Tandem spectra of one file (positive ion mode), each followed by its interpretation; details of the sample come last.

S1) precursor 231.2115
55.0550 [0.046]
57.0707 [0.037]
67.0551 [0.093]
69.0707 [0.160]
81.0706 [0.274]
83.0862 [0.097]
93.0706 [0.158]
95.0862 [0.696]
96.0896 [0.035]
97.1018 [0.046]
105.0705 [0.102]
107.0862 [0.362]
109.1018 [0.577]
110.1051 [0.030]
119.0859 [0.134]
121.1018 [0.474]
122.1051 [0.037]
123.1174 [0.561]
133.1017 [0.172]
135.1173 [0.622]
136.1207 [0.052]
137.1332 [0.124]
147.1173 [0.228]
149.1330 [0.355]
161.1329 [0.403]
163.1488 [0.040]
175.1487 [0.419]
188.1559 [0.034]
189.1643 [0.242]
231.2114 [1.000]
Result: Small ions: 163.1488 C12H19+, 161.1329 C12H17+, 149.1330 C11H17+, 147.1173 C11H15+, 137.1332 C10H17+, 135.1173 C10H15+, 133.1017 C10H13+, 123.1174 C9H15+, 119.0859 C9H11+, 109.1018 C8H13+, 107.0862 C8H11+, 105.0705 C8H9+, 97.1018 C7H13+, 95.0862 C7H11+, 93.0706 C7H9+, 83.0862 C6H11+. Elutes at 7.4 min.

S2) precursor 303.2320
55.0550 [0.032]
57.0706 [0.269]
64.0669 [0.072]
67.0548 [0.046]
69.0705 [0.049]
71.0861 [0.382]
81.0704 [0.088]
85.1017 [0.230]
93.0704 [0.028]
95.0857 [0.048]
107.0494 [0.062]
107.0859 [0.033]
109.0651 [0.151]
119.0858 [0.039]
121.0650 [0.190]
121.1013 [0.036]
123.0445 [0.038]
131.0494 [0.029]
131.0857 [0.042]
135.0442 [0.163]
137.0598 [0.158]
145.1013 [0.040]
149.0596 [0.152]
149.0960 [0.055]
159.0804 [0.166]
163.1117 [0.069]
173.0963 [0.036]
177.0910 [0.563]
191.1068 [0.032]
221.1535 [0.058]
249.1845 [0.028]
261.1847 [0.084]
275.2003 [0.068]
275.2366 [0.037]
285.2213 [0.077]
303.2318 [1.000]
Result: Small ions: 163.1117 C11H15O+, 149.0960 C10H13O+, 145.1013 C11H13+, 131.0857 C10H11+, 123.0445 C7H7O2+, 121.0650 C8H9O+, 119.0858 C9H11+, 109.0651 C7H9O+, 107.0859 C8H11+, 107.0494 C7H7O+, 95.0857 C7H11+, 85.1017 C6H13+, 81.0704 C6H9+, 71.0861 C5H11+, 69.0705 C5H9+, 67.0548 C5H7+. Elutes at 7.4 min.

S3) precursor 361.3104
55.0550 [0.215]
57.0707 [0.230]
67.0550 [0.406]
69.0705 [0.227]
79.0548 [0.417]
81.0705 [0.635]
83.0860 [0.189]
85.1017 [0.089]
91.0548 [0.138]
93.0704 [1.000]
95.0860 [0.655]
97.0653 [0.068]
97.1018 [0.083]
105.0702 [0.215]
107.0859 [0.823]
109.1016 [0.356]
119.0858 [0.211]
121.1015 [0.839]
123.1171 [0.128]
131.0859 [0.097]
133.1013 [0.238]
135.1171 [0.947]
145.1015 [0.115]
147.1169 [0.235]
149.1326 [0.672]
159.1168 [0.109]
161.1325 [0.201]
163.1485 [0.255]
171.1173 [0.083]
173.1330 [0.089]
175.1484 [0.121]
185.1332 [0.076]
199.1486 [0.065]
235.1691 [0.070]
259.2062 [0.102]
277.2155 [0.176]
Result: Small ions: 173.1330 C13H17+, 163.1485 C12H19+, 161.1325 C12H17+, 159.1168 C12H15+, 149.1326 C11H17+, 147.1169 C11H15+, 145.1015 C11H13+, 135.1171 C10H15+, 133.1013 C10H13+, 131.0859 C10H11+, 123.1171 C9H15+, 119.0858 C9H11+, 109.1016 C8H13+, 107.0859 C8H11+, 105.0702 C8H9+, 97.1018 C7H13+, 97.0653 C6H9O+, 95.0860 C7H11+, 93.0704 C7H9+, 91.0548 C7H7+, 85.1017 C6H13+, 83.0860 C6H11+, 81.0705 C6H9+, 79.0548 C6H7+, 69.0705 C5H9+. Elutes at 7.8 min.

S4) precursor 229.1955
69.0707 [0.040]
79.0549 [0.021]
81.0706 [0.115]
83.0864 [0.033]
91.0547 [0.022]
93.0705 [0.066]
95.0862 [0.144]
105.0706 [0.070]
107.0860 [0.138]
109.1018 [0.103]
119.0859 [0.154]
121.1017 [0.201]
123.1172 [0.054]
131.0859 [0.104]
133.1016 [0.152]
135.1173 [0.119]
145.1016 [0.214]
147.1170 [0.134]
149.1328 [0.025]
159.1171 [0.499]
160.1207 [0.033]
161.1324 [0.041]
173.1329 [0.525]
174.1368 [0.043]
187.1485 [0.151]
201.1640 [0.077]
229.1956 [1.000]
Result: Small ions: 173.1329 C13H17+, 161.1324 C12H17+, 159.1171 C12H15+, 147.1170 C11H15+, 145.1016 C11H13+, 135.1173 C10H15+, 133.1016 C10H13+, 131.0859 C10H11+, 123.1172 C9H15+, 119.0859 C9H11+, 109.1018 C8H13+, 107.0860 C8H11+, 105.0706 C8H9+, 95.0862 C7H11+, 93.0705 C7H9+, 81.0706 C6H9+. Elutes at 7.8 min.

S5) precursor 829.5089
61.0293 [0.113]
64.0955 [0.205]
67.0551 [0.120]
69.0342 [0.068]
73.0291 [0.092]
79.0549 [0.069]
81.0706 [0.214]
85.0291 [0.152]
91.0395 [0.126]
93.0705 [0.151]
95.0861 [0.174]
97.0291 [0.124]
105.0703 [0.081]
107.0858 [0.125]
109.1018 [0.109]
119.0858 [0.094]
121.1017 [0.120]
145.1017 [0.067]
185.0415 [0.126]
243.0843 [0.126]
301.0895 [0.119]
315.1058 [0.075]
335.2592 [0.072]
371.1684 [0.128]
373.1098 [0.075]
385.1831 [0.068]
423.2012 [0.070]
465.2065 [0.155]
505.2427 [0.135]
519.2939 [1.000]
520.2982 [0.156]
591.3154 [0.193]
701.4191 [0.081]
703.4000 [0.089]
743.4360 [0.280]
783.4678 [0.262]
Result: Small ions: 145.1017 C11H13+, 119.0858 C9H11+, 109.1018 C8H13+, 107.0858 C8H11+, 105.0703 C8H9+, 97.0291 C5H5O2+, 95.0861 C7H11+, 93.0705 C7H9+, 91.0395 C3H7O3+, 85.0291 C4H5O2+, 81.0706 C6H9+, 79.0549 C6H7+, 73.0291 C3H5O2+. Elutes at 7.8 min.

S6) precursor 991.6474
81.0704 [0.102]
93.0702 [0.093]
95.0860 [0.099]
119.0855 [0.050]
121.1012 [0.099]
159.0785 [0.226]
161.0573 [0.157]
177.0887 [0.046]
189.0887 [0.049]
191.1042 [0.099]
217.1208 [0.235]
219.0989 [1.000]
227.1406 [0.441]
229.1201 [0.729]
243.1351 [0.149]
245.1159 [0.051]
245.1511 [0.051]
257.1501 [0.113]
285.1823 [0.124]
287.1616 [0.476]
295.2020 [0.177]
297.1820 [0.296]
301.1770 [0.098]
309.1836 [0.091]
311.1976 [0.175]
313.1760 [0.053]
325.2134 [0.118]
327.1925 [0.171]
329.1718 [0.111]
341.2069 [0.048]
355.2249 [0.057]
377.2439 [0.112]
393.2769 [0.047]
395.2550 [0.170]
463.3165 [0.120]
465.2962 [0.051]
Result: Small ions: 119.0855 C9H11+, 95.0860 C7H11+, 93.0702 C7H9+, 81.0704 C6H9+. Elutes at 7.9 min.

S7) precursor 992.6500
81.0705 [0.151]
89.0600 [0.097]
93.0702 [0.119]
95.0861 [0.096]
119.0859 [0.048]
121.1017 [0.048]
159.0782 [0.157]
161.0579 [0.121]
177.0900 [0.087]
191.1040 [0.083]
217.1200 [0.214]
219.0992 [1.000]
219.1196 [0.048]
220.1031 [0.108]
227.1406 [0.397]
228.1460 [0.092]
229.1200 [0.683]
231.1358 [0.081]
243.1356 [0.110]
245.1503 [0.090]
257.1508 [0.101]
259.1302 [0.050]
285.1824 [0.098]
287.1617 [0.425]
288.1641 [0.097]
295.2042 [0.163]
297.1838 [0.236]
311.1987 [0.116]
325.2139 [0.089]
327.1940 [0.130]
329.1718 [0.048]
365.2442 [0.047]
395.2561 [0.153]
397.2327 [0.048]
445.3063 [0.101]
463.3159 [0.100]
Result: Small ions: 95.0861 C7H11+, 93.0702 C7H9+, 89.0600 C4H9O2+, 81.0705 C6H9+. Elutes at 7.9 min.

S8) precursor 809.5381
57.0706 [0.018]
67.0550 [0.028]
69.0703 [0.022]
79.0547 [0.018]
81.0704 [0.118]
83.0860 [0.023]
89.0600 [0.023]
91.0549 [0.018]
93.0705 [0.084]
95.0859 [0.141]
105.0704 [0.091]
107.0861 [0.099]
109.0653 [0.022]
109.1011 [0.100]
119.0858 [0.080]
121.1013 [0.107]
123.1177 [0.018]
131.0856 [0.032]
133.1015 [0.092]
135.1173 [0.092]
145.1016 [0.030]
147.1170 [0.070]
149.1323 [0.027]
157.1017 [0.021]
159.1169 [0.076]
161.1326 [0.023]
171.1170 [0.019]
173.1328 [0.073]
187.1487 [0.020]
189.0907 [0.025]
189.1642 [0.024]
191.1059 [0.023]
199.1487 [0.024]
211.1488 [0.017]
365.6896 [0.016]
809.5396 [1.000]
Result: Small ions: 173.1328 C13H17+, 171.1170 C13H15+, 161.1326 C12H17+, 159.1169 C12H15+, 157.1017 C12H13+, 149.1323 C11H17+, 147.1170 C11H15+, 145.1016 C11H13+, 135.1173 C10H15+, 133.1015 C10H13+, 131.0856 C10H11+, 119.0858 C9H11+, 109.1011 C8H13+, 109.0653 C7H9O+, 107.0861 C8H11+, 105.0704 C8H9+, 95.0859 C7H11+, 93.0705 C7H9+, 91.0549 C7H7+, 89.0600 C4H9O2+, 83.0860 C6H11+, 81.0704 C6H9+, 79.0547 C6H7+, 69.0703 C5H9+. Possible markers: 89.0600 (polyethylene glycol unit). Elutes at 8.1 min.

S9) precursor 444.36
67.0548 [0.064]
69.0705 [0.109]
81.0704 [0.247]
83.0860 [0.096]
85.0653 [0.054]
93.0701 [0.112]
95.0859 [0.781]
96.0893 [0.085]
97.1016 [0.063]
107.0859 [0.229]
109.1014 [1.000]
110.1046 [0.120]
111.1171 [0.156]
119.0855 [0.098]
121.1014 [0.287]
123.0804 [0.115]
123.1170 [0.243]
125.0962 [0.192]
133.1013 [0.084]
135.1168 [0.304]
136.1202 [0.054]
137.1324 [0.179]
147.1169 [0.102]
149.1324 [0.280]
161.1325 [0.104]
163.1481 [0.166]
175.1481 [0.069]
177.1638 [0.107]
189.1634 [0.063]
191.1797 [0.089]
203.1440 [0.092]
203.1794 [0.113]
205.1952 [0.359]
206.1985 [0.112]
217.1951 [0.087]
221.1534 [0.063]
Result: Small ions: 163.1481 C12H19+, 161.1325 C12H17+, 149.1324 C11H17+, 147.1169 C11H15+, 137.1324 C10H17+, 135.1168 C10H15+, 133.1013 C10H13+, 125.0962 C8H13O+, 123.1170 C9H15+, 123.0804 C8H11O+, 119.0855 C9H11+, 111.1171 C8H15+, 109.1014 C8H13+, 107.0859 C8H11+, 97.1016 C7H13+, 95.0859 C7H11+, 93.0701 C7H9+, 85.0653 C5H9O+, 83.0860 C6H11+, 81.0704 C6H9+, 69.0705 C5H9+, 67.0548 C5H7+. Elutes at 8.3 min.

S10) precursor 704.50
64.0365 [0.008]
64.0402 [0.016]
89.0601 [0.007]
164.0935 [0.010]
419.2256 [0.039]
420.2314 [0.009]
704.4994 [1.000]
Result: Small ions: 164.0935 C7H10N5+, 89.0601 C4H9O2+. Possible markers: 89.0601 (polyethylene glycol unit). Elutes at 8.3 min.

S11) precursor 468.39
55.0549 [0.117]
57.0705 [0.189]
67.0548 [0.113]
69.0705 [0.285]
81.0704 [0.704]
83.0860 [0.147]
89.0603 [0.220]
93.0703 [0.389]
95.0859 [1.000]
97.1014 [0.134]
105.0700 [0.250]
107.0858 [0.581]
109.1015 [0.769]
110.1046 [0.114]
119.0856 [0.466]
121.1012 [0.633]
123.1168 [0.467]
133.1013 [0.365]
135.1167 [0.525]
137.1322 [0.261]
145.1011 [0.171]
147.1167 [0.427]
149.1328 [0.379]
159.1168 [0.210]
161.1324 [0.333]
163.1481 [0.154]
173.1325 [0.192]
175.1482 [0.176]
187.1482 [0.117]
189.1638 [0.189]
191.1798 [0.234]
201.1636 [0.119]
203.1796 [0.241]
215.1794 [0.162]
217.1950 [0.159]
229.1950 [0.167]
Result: Ion formula probably C32H51O2+. What was isolated is the M+1 isotope of that ion. Elutes at 8.5 min.

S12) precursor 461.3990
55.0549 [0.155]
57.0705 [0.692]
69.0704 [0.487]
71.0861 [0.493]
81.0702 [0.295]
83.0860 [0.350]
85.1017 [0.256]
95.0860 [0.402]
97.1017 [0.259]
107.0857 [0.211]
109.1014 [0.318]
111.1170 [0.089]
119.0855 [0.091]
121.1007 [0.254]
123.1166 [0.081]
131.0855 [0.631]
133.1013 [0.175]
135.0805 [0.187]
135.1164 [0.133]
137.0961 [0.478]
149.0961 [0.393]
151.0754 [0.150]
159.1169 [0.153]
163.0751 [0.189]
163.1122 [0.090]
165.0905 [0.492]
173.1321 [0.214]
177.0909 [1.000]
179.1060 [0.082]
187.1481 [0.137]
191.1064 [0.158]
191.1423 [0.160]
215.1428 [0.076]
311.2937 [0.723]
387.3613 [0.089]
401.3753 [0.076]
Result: Small ions: 173.1321 C13H17+, 163.1122 C11H15O+, 159.1169 C12H15+, 149.0961 C10H13O+, 137.0961 C9H13O+, 135.0805 C9H11O+, 133.1013 C10H13+, 131.0855 C10H11+, 123.1166 C9H15+, 119.0855 C9H11+, 111.1170 C8H15+, 109.1014 C8H13+, 107.0857 C8H11+, 97.1017 C7H13+, 95.0860 C7H11+, 85.1017 C6H13+, 83.0860 C6H11+, 81.0702 C6H9+, 71.0861 C5H11+, 69.0704 C5H9+, 57.0705 C4H9+, 55.0549 C4H7+. Elutes at 9.1 min.

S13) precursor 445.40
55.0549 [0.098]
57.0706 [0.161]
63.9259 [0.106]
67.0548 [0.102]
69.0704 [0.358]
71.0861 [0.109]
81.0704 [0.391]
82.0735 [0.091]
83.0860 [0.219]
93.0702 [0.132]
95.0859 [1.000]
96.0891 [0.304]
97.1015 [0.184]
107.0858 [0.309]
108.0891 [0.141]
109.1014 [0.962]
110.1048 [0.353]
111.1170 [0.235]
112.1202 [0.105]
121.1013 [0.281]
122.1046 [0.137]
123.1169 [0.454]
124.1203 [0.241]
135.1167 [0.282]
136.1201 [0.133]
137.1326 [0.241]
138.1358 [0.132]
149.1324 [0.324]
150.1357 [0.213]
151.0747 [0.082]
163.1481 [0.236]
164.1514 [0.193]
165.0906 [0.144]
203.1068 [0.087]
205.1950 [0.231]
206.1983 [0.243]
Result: Small ions: 163.1481 C12H19+, 149.1324 C11H17+, 137.1326 C10H17+, 135.1167 C10H15+, 123.1169 C9H15+, 111.1170 C8H15+, 109.1014 C8H13+, 107.0858 C8H11+, 97.1015 C7H13+, 95.0859 C7H11+, 93.0702 C7H9+, 83.0860 C6H11+, 81.0704 C6H9+, 71.0861 C5H11+, 69.0704 C5H9+, 67.0548 C5H7+, 55.0549 C4H7+. Elutes at 9.1 min.

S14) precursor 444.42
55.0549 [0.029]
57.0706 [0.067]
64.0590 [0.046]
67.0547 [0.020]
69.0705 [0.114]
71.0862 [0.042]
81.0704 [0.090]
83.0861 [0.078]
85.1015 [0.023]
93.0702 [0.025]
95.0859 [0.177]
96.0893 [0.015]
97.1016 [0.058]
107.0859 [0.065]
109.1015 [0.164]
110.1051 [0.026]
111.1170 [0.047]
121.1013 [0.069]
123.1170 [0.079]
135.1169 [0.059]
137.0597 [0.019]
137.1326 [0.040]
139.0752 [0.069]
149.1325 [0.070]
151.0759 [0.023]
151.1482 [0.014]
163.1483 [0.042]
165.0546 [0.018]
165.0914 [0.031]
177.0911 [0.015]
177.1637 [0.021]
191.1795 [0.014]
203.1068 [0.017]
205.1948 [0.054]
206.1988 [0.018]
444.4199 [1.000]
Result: Small ions: 165.0914 C10H13O2+, 163.1483 C12H19+, 151.1482 C11H19+, 151.0759 C9H11O2+, 149.1325 C11H17+, 137.1326 C10H17+, 135.1169 C10H15+, 123.1170 C9H15+, 111.1170 C8H15+, 109.1015 C8H13+, 107.0859 C8H11+, 97.1016 C7H13+, 95.0859 C7H11+, 93.0702 C7H9+, 85.1015 C6H13+, 83.0861 C6H11+, 81.0704 C6H9+, 71.0862 C5H11+, 69.0705 C5H9+, 67.0547 C5H7+, 55.0549 C4H7+. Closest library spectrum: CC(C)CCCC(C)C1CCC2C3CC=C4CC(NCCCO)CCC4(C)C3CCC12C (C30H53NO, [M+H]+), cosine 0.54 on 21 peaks; too weak to name it. Elutes at 9.1 min.

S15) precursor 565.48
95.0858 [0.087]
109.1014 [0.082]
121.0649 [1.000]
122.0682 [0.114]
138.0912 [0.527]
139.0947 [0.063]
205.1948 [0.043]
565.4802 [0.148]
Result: Tentatively the lipid FA 30:4 amide of tyramine (C38H61NO2, [M+H]+). What was isolated is the M+1 isotope of that ion. Elutes at 9.1 min.

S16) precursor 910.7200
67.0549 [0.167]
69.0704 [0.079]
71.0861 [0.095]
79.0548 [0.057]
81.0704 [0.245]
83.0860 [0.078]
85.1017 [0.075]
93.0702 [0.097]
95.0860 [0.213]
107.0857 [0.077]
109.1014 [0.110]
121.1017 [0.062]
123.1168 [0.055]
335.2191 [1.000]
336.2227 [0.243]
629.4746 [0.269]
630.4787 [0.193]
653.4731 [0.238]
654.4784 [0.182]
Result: Ion formula probably C55H98NaO8+. Elutes at 10.2 min.

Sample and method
Organism: Euphorbiaceae
MS platform: Q-Exactive Plus
Preparation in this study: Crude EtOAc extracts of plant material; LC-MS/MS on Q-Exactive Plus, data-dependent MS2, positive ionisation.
Sample: method: Q-Exactive Plus, ddMS2, positive mode; extract: ethyl acetate; setting: New Caledonia; material: plant crude extract
Project: New Caledonian Euphorbiaceae part2
